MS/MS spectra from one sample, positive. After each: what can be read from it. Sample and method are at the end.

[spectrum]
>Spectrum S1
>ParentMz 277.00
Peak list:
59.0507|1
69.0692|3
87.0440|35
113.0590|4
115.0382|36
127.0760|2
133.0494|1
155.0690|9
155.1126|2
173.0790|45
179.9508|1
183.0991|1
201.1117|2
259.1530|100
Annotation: Reads as inorganic or metal-containing ion. A better scan would help confirm this. Observed at 476 s.

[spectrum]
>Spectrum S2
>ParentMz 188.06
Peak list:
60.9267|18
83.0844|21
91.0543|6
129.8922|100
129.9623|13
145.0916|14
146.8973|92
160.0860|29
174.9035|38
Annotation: Reads as inorganic or metal-containing ion. Observed at 477 s.

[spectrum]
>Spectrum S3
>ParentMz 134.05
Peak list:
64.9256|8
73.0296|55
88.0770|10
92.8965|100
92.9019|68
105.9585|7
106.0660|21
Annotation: Reads as inorganic or metal-containing ion. A better scan would help confirm this. Observed at 477 s.

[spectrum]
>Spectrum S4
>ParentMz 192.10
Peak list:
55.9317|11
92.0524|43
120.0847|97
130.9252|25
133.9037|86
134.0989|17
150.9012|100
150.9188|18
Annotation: Reads as inorganic or metal-containing ion. A better scan would help confirm this. Observed at 477 s.

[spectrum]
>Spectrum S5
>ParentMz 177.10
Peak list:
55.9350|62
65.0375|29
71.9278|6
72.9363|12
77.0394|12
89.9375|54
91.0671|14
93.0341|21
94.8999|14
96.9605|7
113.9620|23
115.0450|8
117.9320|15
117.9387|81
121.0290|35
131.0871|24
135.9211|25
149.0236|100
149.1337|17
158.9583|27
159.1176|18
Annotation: Reads as inorganic or metal-containing ion. A better scan would help confirm this. Observed at 478 s.

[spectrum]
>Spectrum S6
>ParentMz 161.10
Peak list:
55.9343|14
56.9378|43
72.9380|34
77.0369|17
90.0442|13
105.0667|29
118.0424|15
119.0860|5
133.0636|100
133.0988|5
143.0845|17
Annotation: Reads as inorganic or metal-containing ion. A better scan would help confirm this. Observed at 478 s.

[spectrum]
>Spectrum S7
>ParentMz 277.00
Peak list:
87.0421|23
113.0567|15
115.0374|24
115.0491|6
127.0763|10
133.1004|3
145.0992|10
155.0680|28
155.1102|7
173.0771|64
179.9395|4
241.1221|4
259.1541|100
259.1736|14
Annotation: Reads as inorganic or metal-containing ion. A better scan would help confirm this. Observed at 478 s.

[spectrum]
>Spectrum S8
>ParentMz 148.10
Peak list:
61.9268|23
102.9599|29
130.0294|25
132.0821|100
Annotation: Reads as inorganic or metal-containing ion. A better scan would help confirm this. Observed at 477 s.

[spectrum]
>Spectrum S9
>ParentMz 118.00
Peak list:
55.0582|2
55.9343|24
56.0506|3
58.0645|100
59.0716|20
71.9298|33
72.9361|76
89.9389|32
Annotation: Reads as inorganic or metal-containing ion. Observed at 476 s.

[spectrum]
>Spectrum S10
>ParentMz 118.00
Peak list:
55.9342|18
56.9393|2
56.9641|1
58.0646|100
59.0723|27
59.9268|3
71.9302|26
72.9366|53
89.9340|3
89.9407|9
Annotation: Reads as inorganic or metal-containing ion. Observed at 478 s.

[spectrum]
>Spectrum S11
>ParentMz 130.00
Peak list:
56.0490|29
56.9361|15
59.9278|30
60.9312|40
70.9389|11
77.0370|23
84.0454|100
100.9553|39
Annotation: Reads as inorganic or metal-containing ion. A better scan would help confirm this. Observed at 476 s.

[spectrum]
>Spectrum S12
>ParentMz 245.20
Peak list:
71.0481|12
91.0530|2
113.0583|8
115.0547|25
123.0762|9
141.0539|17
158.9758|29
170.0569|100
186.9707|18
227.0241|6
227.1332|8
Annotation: Reads as inorganic or metal-containing ion. A better scan would help confirm this. Observed at 476 s.

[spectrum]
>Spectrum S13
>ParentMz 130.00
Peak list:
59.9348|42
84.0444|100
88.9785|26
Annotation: Reads as inorganic or metal-containing ion. A better scan would help confirm this. Observed at 478 s.

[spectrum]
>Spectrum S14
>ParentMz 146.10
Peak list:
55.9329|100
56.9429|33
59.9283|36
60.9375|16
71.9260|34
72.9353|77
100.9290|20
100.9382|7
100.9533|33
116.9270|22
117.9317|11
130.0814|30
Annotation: Reads as inorganic or metal-containing ion. Observed at 478 s.

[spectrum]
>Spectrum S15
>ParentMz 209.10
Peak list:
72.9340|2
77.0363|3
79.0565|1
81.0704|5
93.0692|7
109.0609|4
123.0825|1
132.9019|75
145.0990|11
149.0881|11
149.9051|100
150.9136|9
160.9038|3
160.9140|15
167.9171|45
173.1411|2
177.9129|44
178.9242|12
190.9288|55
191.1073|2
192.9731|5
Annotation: Reads as inorganic or metal-containing ion. Observed at 476 s.

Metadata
Organism or sample type: Mus musculus
Instrument: ABI Sciex 5600 TripleTOF
Study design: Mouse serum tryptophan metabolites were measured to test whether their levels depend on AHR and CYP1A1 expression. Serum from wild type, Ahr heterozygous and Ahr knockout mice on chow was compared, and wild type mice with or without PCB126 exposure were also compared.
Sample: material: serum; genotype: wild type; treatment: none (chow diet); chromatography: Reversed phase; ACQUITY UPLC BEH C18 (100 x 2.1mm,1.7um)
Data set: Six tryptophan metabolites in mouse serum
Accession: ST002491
